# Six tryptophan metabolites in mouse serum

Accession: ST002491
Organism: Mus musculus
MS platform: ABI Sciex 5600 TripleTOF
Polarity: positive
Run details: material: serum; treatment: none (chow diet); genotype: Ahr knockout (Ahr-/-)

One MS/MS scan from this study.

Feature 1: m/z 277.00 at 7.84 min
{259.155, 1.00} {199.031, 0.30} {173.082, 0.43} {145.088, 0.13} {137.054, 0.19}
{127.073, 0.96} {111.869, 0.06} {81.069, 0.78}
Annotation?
Likely inorganic or metal-containing ion. This scan alone may not settle the call. Estimated probability 0.78.
